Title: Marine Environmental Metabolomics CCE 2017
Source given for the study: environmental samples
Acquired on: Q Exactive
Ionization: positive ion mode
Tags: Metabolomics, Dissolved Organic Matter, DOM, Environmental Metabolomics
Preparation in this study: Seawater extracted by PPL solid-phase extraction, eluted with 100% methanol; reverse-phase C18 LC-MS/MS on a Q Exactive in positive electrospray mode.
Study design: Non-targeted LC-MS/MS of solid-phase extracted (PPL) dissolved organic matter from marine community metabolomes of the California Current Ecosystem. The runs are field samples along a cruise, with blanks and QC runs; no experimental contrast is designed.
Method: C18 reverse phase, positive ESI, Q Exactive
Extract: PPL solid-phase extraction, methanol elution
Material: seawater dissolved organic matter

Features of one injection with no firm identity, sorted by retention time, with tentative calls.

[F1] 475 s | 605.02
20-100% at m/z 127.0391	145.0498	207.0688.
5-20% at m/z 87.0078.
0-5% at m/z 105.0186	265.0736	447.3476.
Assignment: Low-mass fragments fit 145.0498 C6H9O4+, 127.0391 C6H7O3+, 87.0078 C3H3O3+. No formula scored well. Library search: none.

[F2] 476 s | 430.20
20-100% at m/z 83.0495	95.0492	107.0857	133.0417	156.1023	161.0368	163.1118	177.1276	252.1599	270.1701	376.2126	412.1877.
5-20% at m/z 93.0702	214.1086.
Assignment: Low-mass fragments fit 163.1118 C11H15O+, 156.1023 C8H14NO2+, 107.0857 C8H11+, 95.0492 C6H7O+, 93.0702 C7H9+, 83.0495 C5H7O+. No formula scored well. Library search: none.

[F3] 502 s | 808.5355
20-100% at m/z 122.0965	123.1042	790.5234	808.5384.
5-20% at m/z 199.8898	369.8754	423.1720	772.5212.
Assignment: Low-mass fragments fit 122.0965 C8H12N+. No formula scored well. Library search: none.

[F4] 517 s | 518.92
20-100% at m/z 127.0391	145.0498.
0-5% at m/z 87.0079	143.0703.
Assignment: Low-mass fragments fit 145.0498 C6H9O4+, 127.0391 C6H7O3+. No formula scored well. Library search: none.

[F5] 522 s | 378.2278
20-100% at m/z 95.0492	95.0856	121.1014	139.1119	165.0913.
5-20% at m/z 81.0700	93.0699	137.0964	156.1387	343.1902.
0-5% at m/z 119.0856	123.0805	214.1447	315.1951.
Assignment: Low-mass fragments fit 156.1387 C9H18NO+, 139.1119 C9H15O+, 137.0964 C9H13O+, 121.1014 C9H13+, 95.0856 C7H11+, 95.0492 C6H7O+, 93.0699 C7H9+, 81.0700 C6H9+. No formula scored well. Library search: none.

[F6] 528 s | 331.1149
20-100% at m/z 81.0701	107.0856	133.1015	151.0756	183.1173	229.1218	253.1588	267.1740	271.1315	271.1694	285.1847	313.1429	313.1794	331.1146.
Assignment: Low-mass fragments fit 107.0856 C8H11+, 81.0701 C6H9+. No formula scored well. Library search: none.

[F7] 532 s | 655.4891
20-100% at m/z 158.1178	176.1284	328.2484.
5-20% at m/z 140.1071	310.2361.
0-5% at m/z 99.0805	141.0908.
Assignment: The ion at 328.2484 would be the monomer if this is a proton-bound dimer. Low-mass fragments fit 158.1178 C8H16NO2+, 140.1071 C8H14NO+. No formula scored well. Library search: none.

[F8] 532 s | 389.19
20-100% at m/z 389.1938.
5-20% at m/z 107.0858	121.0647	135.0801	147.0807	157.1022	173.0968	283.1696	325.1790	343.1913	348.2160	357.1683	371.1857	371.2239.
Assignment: Low-mass fragments fit 121.0647 C8H9O+, 107.0858 C8H11+. No formula scored well. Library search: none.

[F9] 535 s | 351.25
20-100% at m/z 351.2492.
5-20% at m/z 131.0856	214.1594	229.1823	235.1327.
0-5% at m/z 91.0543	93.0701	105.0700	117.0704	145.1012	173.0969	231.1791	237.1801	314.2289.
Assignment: Low-mass fragments fit 131.0856 C10H11+, 117.0704 C9H9+, 105.0700 C8H9+, 93.0701 C7H9+, 91.0543 C7H7+. Often a marker: 91.0543 (benzyl or tropylium); isomers are possible. No formula scored well. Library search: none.

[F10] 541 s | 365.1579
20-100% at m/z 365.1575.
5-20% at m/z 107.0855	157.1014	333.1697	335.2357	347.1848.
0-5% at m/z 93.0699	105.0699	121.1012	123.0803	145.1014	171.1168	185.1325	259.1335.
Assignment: Low-mass fragments fit 171.1168 C13H15+, 123.0803 C8H11O+, 121.1012 C9H13+, 107.0855 C8H11+, 105.0699 C8H9+, 93.0699 C7H9+. No formula scored well. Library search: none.

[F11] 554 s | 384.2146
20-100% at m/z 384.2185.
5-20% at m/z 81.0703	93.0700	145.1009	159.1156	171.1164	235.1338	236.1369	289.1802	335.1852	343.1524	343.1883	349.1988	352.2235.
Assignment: Low-mass fragments fit 171.1164 C13H15+, 93.0700 C7H9+, 81.0703 C6H9+. No formula scored well. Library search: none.

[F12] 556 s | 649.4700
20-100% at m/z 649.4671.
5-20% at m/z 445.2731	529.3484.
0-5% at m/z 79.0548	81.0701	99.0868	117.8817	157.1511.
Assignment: Low-mass fragments fit 81.0701 C6H9+, 79.0548 C6H7+. No formula scored well. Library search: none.

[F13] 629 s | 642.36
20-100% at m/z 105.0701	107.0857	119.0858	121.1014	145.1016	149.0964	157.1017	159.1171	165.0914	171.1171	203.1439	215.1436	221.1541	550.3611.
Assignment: Low-mass fragments fit 171.1171 C13H15+, 149.0964 C10H13O+, 121.1014 C9H13+, 119.0858 C9H11+, 107.0857 C8H11+, 105.0701 C8H9+. No formula scored well. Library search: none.

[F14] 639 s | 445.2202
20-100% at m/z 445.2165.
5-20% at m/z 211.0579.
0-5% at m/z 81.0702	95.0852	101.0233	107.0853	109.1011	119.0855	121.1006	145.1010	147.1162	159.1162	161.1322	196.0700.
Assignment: Low-mass fragments fit 161.1322 C12H17+, 121.1006 C9H13+, 119.0855 C9H11+, 109.1011 C8H13+, 107.0853 C8H11+, 101.0233 C4H5O3+, 95.0852 C7H11+, 81.0702 C6H9+. No formula scored well. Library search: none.

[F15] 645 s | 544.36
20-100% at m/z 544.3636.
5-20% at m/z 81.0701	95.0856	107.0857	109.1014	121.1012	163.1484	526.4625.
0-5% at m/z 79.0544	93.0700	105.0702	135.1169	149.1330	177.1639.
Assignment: Low-mass fragments fit 163.1484 C12H19+, 149.1330 C11H17+, 135.1169 C10H15+, 121.1012 C9H13+, 109.1014 C8H13+, 107.0857 C8H11+, 105.0702 C8H9+, 95.0856 C7H11+, 93.0700 C7H9+, 81.0701 C6H9+, 79.0544 C6H7+. No formula scored well. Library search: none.

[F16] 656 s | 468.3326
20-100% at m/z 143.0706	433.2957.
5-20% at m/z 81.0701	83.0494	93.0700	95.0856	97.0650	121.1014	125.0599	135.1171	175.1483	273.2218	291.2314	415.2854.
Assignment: Low-mass fragments fit 143.0706 C7H11O3+, 135.1171 C10H15+, 125.0599 C7H9O2+, 121.1014 C9H13+, 97.0650 C6H9O+, 95.0856 C7H11+, 93.0700 C7H9+, 83.0494 C5H7O+, 81.0701 C6H9+. No formula scored well. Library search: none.

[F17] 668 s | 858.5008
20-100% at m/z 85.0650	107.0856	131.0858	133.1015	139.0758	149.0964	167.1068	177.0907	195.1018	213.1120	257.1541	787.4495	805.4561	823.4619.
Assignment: Low-mass fragments fit 149.0964 C10H13O+, 139.0758 C8H11O2+, 131.0858 C10H11+, 107.0856 C8H11+, 85.0650 C5H9O+. No formula scored well. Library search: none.
